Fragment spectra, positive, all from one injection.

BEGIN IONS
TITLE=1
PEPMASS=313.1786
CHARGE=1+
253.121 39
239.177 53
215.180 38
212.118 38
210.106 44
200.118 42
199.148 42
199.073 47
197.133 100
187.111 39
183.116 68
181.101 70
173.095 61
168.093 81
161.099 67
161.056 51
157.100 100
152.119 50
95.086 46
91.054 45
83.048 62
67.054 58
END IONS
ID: The ion is C20H25O3+. RT = 5.1 min

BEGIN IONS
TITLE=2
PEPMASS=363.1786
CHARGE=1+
317.174 13 C19H25O4+
299.165 12 C19H23O3+
289.144 100 C17H21O4+
287.127 23 C17H19O4+
248.119 15 C18H16O+•
243.137 21 C16H19O2+
224.124 14
211.111 14 C15H15O+
189.092 19 C12H13O2+
163.112 15 C11H15O+
159.079 14
158.073 12 C11H10O+•
145.103 16
139.039 20 C7H7O3+
135.118 15
123.042 13
121.102 20
95.050 12 C6H7O+
91.054 16 C7H7+
87.043 15 C4H7O2+
81.071 12
67.055 13
END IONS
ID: C20H27O6+; most likely C20H26O6 as [M+H]+. No structure assigned. Confidence 0.84. RT = 5.2 min.
Candidates for C20H26O6 [M+H]+, with the chance of each: Enmein, C=C1C(=O)C23CC1CCC2C12COC(O)C1C(C)(C)C(O)CC2OC3=O, p=0.39; other, p=0.61

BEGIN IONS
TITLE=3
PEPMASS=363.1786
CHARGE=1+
307.152 17
299.166 18
291.143 18
289.144 100 C17H21O4+
281.154 46 C19H21O2+
266.129 17 C18H18O2+•
257.078 16
253.120 21
241.123 20 C16H17O2+
229.117 18
221.133 23 C17H17+
215.145 27
211.110 15
205.086 22 C12H13O3+
190.090 15
163.111 47 C11H15O+
137.060 34 C8H9O2+
133.100 17
121.100 14
109.065 19 C7H9O+
69.070 21 C5H9+
57.033 20 C3H5O+
END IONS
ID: C20H27O6+; most likely C20H26O6 as [M+H]+. No structure assigned. Confidence 0.77. RT = 5.2 min

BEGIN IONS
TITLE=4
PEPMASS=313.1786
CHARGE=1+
227.142 45 C16H19O+
212.119 100 C15H16O+•
211.111 85
209.132 69 C16H17+
199.148 55 C15H19+
194.110 76 C15H14+•
185.133 47 C14H17+
183.117 45 C14H15+
179.086 40 C14H11+
174.104 45 C12H14O+•
169.101 54 C13H13+
161.097 41 C11H13O+
159.116 51 C12H15+
157.100 50
155.083 57
145.100 74 C11H13+
143.086 53 C11H11+
109.064 70
107.085 69
105.070 70 C8H9+
93.070 88 C7H9+
81.070 40 C6H9+
END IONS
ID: C20H25O3+; most likely C20H24O3 as [M+H]+. No structure assigned. Confidence 0.83. RT = 5.2 min

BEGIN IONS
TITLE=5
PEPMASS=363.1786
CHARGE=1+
345.169 23 C20H25O5+
317.175 24 C19H25O4+
309.147 22
299.166 38 C19H23O3+
289.144 100 C17H21O4+
281.150 15
266.131 18 C18H18O2+•
257.157 33
243.138 31 C16H19O2+
237.088 18
229.128 16
225.127 25 C16H17O+
215.143 40 C15H19O+
215.105 18
163.111 56 C11H15O+
161.095 22
147.079 15
145.098 13
139.039 24 C7H7O3+
123.044 29 C7H7O2+
67.054 15 C5H7+
67.018 17 C4H3O+
END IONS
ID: C20H27O6+; most likely C20H26O6 as [M+H]+. No structure assigned. Confidence 0.77. RT = 5.2 min

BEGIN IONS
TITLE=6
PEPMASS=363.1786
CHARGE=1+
345.169 27 C20H25O5+
309.150 13 C20H21O3+
299.164 36 C19H23O3+
289.144 100 C17H21O4+
281.154 29 C19H21O2+
271.131 12
267.137 11
259.131 12
239.144 18 C17H19O+
229.124 20
225.128 25 C16H17O+
213.125 17
211.112 13 C15H15O+
201.128 16 C14H17O+
177.129 17
175.110 13
169.102 14 C13H13+
163.110 55
147.081 17 C10H11O+
119.085 26 C9H11+
93.069 13 C7H9+
85.065 14 C5H9O+
END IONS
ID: C20H27O6+; most likely C20H26O6 as [M+H]+. No structure assigned. Confidence 0.83. RT = 5.3 min

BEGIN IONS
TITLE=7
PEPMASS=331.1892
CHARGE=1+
275.163 53 C17H23O3+
211.111 43 C15H15O+
209.133 46 C16H17+
199.112 52 C14H15O+
183.117 77 C14H15+
175.112 40 C12H15O+
173.095 45 C12H13O+
159.081 45 C11H11O+
157.101 42 C12H13+
155.086 43 C12H11+
139.039 62 C7H7O3+
119.085 39
109.065 46 C7H9O+
105.070 45 C8H9+
95.085 78 C7H11+
93.070 96 C7H9+
81.070 55 C6H9+
69.070 100 C5H9+
69.034 47 C4H5O+
67.054 69 C5H7+
57.033 46 C3H5O+
55.054 38 C4H7+
END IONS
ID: C20H27O4+; most likely C20H26O4 as [M+H]+. No structure assigned. Confidence 0.71. RT = 5.2 min

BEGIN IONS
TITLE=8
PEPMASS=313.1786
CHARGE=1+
227.144 67
223.112 50 C16H15O+
212.119 66 C15H16O+•
211.112 83 C15H15O+
209.133 37 C16H17+
197.132 51 C15H17+
197.096 61 C14H13O+
195.118 83 C15H15+
183.117 57 C14H15+
181.102 97 C14H13+
171.081 47 C12H11O+
169.102 53 C13H13+
161.060 100 C10H9O2+
145.102 63 C11H13+
129.071 92 C10H9+
109.101 38 C8H13+
105.068 37
95.086 84 C7H11+
91.056 100
79.054 38 C6H7+
69.069 45 C5H9+
55.055 67 C4H7+
END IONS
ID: C20H25O3+; most likely C20H24O3 as [M+H]+. No structure assigned. Confidence 0.84. RT = 5.2 min.
Candidates for C20H24O3 [M+H]+, with the chance of each: trenbolone acetate, CC(=O)OC1CCC2C3CCC4=CC(=O)CCC4=C3C=CC12C, p=0.16; C=C(C)C1CCC(=C)C2C3=C(CC(C)C3=O)C(=O)OC(C)=CC12, p=0.07; C=C(C)C1CCC(=C)C2C3=C(CC(C)(O)C3=O)C(=O)C(C)=CC12, p=0.06; Cc1ccc2c3c1CC(=O)OC3CC1C(C)(C)C(=O)CCC21C, p=0.05; other, p=0.66

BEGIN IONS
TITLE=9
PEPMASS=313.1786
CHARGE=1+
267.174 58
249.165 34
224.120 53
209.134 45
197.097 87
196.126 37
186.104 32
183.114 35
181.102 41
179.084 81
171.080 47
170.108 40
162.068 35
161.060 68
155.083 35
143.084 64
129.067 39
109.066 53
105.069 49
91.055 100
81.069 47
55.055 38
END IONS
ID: The ion is C20H25O3+. RT = 5.1 min

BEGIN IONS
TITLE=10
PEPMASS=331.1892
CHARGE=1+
275.163 30 C17H23O3+
255.137 22
239.143 22 C17H19O+
227.144 23
211.147 26
211.111 28 C15H15O+
209.132 24 C16H17+
199.149 25 C15H19+
183.116 22 C14H15+
173.096 55 C12H13O+
147.080 22 C10H11O+
145.101 27 C11H13+
139.039 26 C7H7O3+
131.085 23 C10H11+
123.116 22 C9H15+
109.101 35 C8H13+
95.085 28 C7H11+
91.054 38 C7H7+
83.049 44 C5H7O+
69.070 100 C5H9+
67.055 26 C5H7+
55.055 54 C4H7+
END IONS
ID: C20H27O4+; most likely C20H26O4 as [M+H]+. No structure assigned. Confidence 0.83. RT = 5.2 min.
Candidates for C20H26O4 [M+H]+, with the chance of each: Jolkinolide B, CC1=C2C3OC34CCC3C(C)(C)CCCC3(C)C4C3OC23OC1=O, p=0.27; CC1=C(O)C(=O)C2C(C)(C)CCCC2(C)C1C=CC1C=CC(=O)O1, p=0.04; other, p=0.69

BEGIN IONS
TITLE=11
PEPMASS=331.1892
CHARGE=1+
275.164 43 C17H23O3+
229.122 37 C15H17O2+
227.142 38
211.147 36
199.147 37
199.110 36
197.096 41 C14H13O+
183.116 41 C14H15+
175.111 35 C12H15O+
173.095 36
169.100 41 C13H13+
157.101 50 C12H13+
145.100 36
119.085 34 C9H11+
107.085 47 C8H11+
105.070 39 C8H9+
95.084 40
83.049 48 C5H7O+
81.070 48 C6H9+
69.070 100 C5H9+
69.033 44 C4H5O+
55.054 42 C4H7+
END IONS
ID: C20H27O4+; most likely C20H26O4 as [M+H]+. No structure assigned. Confidence 0.80. RT = 5.3 min

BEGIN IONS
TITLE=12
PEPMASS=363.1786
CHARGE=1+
317.175 18 C19H25O4+
307.154 20 C17H23O5+
289.144 100 C17H21O4+
281.154 29 C19H21O2+
201.130 27
200.120 13 C14H16O+•
185.096 17 C13H13O+
183.117 15 C14H15+
163.112 23 C11H15O+
153.055 14 C8H9O3+
147.117 17 C11H15+
147.080 22 C10H11O+
145.100 13 C11H13+
139.040 20 C7H7O3+
137.060 19 C8H9O2+
123.116 20 C9H15+
123.046 28
121.100 18
121.065 15 C8H9O+
95.049 22 C6H7O+
83.049 16 C5H7O+
57.034 15 C3H5O+
END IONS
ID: C20H27O6+; most likely C20H26O6 as [M+H]+. No structure assigned. Confidence 0.87. RT = 5.1 min

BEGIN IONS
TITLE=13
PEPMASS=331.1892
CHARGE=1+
227.143 23 C16H19O+
215.106 36
197.097 41 C14H13O+
196.125 23 C15H16+•
182.109 32 C14H14+•
175.110 27
173.095 48 C12H13O+
171.116 23 C13H15+
169.099 25
168.094 27 C13H12+•
159.117 28 C12H15+
145.100 49
137.060 25 C8H9O2+
135.079 23
119.086 49 C9H11+
109.100 26
107.086 35 C8H11+
105.070 34 C8H9+
93.070 36 C7H9+
83.049 29 C5H7O+
69.070 100 C5H9+
55.055 37 C4H7+
END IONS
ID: C20H27O4+; most likely C20H26O4 as [M+H]+. No structure assigned. Confidence 0.83. RT = 5.1 min

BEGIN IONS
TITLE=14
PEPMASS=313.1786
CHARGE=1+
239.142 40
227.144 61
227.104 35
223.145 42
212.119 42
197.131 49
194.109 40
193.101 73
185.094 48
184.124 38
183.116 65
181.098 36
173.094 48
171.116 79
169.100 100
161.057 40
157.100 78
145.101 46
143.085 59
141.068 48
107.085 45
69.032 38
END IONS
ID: The ion is C20H25O3+. RT = 5.3 min

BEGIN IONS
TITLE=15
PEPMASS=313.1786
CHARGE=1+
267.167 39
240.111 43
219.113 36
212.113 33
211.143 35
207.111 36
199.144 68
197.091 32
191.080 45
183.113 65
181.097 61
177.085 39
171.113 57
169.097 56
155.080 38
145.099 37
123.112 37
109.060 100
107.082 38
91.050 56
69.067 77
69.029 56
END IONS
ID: The ion is C20H25O3+. This scan alone may not settle the call. Some main peaks are unassigned, so the spectrum may be mixed. RT = 5.2 min

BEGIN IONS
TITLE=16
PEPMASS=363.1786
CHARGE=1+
345.173 14
317.174 10 C19H25O4+
299.163 9 C19H23O3+
289.144 100 C17H21O4+
281.154 9 C19H21O2+
257.154 16 C17H21O2+
243.139 23 C16H19O2+
229.122 14 C15H17O2+
215.141 10
201.091 9 C13H13O2+
198.104 13 C14H14O+•
185.131 10
177.126 16
163.111 36 C11H15O+
161.059 12 C10H9O2+
157.101 10 C12H13+
149.095 14 C10H13O+
139.038 20
137.058 15
111.044 10 C6H7O2+
105.069 11
99.045 10 C5H7O2+
END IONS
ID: C20H27O6+; most likely C20H26O6 as [M+H]+. No structure assigned. Confidence 0.75. RT = 5.1 min

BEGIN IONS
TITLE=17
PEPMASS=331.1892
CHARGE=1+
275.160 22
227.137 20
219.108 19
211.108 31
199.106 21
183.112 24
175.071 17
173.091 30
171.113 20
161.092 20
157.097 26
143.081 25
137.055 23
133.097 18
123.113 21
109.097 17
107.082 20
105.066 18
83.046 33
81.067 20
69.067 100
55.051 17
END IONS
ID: The ion is C20H27O4+. This scan alone may not settle the call. Some main peaks are unassigned, so the spectrum may be mixed. RT = 5.2 min

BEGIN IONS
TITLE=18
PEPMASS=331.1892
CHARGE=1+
275.163 29 C17H23O3+
239.144 29 C17H19O+
237.126 26
209.131 25
199.149 26 C15H19+
187.111 30 C13H15O+
183.115 31
175.110 24
173.095 36 C12H13O+
169.101 33 C13H13+
145.100 30
135.080 31 C9H11O+
119.085 27 C9H11+
109.064 27 C7H9O+
107.085 40 C8H11+
105.069 38 C8H9+
95.048 30 C6H7O+
91.053 25
83.049 55 C5H7O+
81.070 32 C6H9+
69.070 100 C5H9+
55.054 33 C4H7+
END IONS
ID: C20H27O4+; most likely C20H26O4 as [M+H]+. No structure assigned. Confidence 0.80. RT = 5.3 min

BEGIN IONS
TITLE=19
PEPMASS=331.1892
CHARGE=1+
275.164 40 C17H23O3+
211.112 47 C15H15O+
199.148 26 C15H19+
197.132 38 C15H17+
195.116 27
187.111 27 C13H15O+
183.117 48 C14H15+
173.095 34
169.101 32 C13H13+
157.101 34 C12H13+
145.101 34 C11H13+
143.085 37 C11H11+
121.065 40 C8H9O+
119.084 26
107.085 39 C8H11+
105.070 29 C8H9+
93.070 28 C7H9+
83.049 52 C5H7O+
81.070 33 C6H9+
77.039 37 C6H5+
69.070 100 C5H9+
55.055 43 C4H7+
END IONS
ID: The ion is C20H27O4+. This scan alone may not settle the call. Confidence 0.98. RT = 5.3 min

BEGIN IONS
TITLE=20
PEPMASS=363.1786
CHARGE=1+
309.149 19 C20H21O3+
299.165 14 C19H23O3+
289.142 100 C17H21O4+
281.153 12 C19H21O2+
243.138 27 C16H19O2+
215.142 27
211.112 22 C15H15O+
201.126 14
197.131 23
189.091 14 C12H13O2+
185.098 15
179.143 10 C12H19O+
173.129 10
173.095 20 C12H13O+
163.111 24 C11H15O+
163.039 11 C9H7O3+
159.117 11 C12H15+
149.061 12
137.059 32 C8H9O2+
107.085 26 C8H11+
105.070 10 C8H9+
93.070 17 C7H9+
END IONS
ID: C20H27O6+; most likely C20H26O6 as [M+H]+. No structure assigned. Confidence 0.83. RT = 5.2 min

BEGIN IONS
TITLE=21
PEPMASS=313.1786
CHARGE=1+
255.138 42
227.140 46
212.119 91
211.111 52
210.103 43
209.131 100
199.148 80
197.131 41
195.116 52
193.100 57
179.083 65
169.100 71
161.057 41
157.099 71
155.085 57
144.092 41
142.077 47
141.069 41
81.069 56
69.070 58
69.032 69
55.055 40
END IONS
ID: The ion is C20H25O3+. RT = 5.3 min

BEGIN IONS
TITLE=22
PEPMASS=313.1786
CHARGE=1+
225.126 80
209.094 60
197.094 76
195.118 100
185.096 100 C13H13O+
183.113 67
181.102 69 C14H13+
180.092 68
179.086 67 C14H11+
173.133 89 C13H17+
173.096 62 C12H13O+
168.091 61
161.095 70
159.081 59 C11H11O+
157.099 78
155.086 66 C12H11+
133.100 96
105.070 74 C8H9+
93.070 70 C7H9+
91.055 65 C7H7+
79.054 64 C6H7+
55.054 66 C4H7+
END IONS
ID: The ion is C20H25O3+. Confidence 0.99. RT = 5.2 min.
Candidates for C20H24O3 [M+H]+, with the chance of each: trenbolone acetate, CC(=O)OC1CCC2C3CCC4=CC(=O)CCC4=C3C=CC12C, p=0.24; other, p=0.76

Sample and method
Source: Sandwithia guyanensis
Instrument: 6520 Quadrupole Time-of-Flight LC/MS
Preparation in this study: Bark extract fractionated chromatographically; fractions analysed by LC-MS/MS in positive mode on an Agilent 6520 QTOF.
This injection: material: bark; fraction: F14
Dataset: Sandwithia guyanensis extract and fractions
Repository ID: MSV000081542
